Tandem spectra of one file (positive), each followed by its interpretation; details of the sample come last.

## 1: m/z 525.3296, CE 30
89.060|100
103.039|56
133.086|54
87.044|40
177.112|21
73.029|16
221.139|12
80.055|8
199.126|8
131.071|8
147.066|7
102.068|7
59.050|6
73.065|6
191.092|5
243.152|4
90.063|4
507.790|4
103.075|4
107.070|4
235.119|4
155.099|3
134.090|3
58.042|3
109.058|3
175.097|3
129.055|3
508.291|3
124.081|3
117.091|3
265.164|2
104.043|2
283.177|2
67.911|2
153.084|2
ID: Fragments with one fitting formula: 131.071 C6H11O3+, 103.039 C4H7O3+, 89.060 C4H9O2+, 87.044 C4H7O2+, 73.065 C4H9O+, 73.029 C3H5O2+, 59.050 C3H7O+. Candidate ion formulas, none certain: C23H49N4O7S+ (91% of fragment height). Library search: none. The spectrum may be mixed. Retention time: 8.8 min.

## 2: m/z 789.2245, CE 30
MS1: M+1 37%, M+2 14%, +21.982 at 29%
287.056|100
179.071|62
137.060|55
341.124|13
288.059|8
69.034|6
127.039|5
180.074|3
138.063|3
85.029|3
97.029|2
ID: Best ion formula, uncertain: C37H41O19+. Likely class: Flavonoids. (p = 0.87). Retention time: 8.2 min.
Fragment ions: m/z 69.034 C4H5O+ | m/z 127.039 C6H7O3+ | m/z 137.060 C8H9O2+ | m/z 179.071 C10H11O3+ | m/z 287.056 C15H11O6+ | m/z 341.124 C16H21O8+

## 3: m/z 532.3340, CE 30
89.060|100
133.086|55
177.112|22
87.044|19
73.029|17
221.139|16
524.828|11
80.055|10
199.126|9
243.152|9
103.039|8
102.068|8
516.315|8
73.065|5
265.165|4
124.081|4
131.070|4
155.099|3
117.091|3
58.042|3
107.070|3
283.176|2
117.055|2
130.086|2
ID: Fragments with one fitting formula: 103.039 C4H7O3+, 89.060 C4H9O2+, 87.044 C4H7O2+, 73.029 C3H5O2+. Formula: undetermined. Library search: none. The spectrum may be mixed. Retention time: 8.7 min.

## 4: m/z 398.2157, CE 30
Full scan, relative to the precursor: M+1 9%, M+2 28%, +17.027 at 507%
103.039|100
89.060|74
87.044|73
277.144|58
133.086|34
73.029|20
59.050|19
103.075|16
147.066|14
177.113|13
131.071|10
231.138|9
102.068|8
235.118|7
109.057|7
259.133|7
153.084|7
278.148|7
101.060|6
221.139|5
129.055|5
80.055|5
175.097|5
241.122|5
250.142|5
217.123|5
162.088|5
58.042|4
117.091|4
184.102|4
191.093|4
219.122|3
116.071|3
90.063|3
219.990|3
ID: Fragments with one fitting formula: 131.071 C6H11O3+, 129.055 C6H9O3+, 103.075 C5H11O2+, 103.039 C4H7O3+, 101.060 C5H9O2+, 89.060 C4H9O2+, 87.044 C4H7O2+, 73.029 C3H5O2+, 59.050 C3H7O+. Candidate ion formulas, none certain: C18H31F3NO5+ (94% of fragment height); C20H32NO7+ (88% of fragment height). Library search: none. Retention time: 8.2 min.

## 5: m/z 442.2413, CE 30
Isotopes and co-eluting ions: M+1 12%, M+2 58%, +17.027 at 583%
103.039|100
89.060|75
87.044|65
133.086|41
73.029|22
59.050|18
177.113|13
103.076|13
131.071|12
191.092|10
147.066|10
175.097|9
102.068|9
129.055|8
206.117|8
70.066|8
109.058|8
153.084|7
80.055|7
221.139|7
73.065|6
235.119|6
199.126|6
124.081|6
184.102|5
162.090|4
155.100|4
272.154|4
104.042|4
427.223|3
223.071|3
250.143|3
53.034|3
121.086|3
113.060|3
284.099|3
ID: Fragments with one fitting formula: 131.071 C6H11O3+, 129.055 C6H9O3+, 103.076 C5H11O2+, 103.039 C4H7O3+, 89.060 C4H9O2+, 87.044 C4H7O2+, 73.065 C4H9O+, 73.029 C3H5O2+, 70.066 C4H8N+, 59.050 C3H7O+. Candidate ion formulas, none certain: C17H36N3O10+ (87% of fragment height). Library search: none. Retention time: 8.5 min.

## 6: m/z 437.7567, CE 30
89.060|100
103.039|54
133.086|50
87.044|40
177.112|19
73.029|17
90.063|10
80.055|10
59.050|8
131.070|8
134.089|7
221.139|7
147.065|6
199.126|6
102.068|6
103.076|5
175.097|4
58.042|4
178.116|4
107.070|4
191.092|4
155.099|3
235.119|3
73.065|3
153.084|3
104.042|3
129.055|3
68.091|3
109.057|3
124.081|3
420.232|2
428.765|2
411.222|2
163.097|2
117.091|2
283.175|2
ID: Fragments with one fitting formula: 131.070 C6H11O3+, 103.039 C4H7O3+, 89.060 C4H9O2+, 87.044 C4H7O2+, 73.029 C3H5O2+, 59.050 C3H7O+. Formula: undetermined. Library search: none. The spectrum may be mixed. Retention time: 8.3 min.

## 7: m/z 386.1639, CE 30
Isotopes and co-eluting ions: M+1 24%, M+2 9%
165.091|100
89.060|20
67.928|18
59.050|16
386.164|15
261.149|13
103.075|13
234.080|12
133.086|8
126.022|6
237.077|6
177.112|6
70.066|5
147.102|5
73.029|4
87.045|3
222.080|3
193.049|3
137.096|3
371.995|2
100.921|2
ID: [M+H]+ of C18H27NO6S; best candidate, uncertain: alpha-CEHC taurine, Cc1c(C)c2c(c(C)c1O)CCC(C)(CCC(=O)NCCS(=O)(=O)O)O2. This scan alone may not settle the call. (p = 0.62). Retention time: 8.5 min.
Fragment ions: m/z 59.050 C3H7O+ | m/z 70.066 C4H8N+ | m/z 89.060 C4H9O2+ | m/z 103.075 C5H11O2+ | m/z 126.022 C2H8NO3S+ | m/z 147.102 C7H15O3+ | m/z 165.091 C10H13O2+ | m/z 177.112 C8H17O4+ | m/z 234.080 C9H16NO4S+ | m/z 237.077 C12H13O5+ | m/z 261.149 C16H21O3+ | m/z 386.164 C18H28NO6S+ (precursor)
Chance of each structure for C18H27NO6S [M+H]+: alpha-CEHC taurine, Cc1c(C)c2c(c(C)c1O)CCC(C)(CCC(=O)NCCS(=O)(=O)O)O2, p=0.62 | other, p=0.38

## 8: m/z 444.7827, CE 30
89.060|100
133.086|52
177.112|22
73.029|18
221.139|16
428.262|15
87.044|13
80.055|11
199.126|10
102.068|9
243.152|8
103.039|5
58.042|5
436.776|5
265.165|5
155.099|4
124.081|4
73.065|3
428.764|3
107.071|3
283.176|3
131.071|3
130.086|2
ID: Fragments with one fitting formula: 103.039 C4H7O3+, 89.060 C4H9O2+, 87.044 C4H7O2+, 73.029 C3H5O2+. Formula: undetermined. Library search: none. The spectrum may be mixed. Retention time: 8.2 min.

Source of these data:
Acquired on: Thermo Scientific Q Exactive Plus
MassIVE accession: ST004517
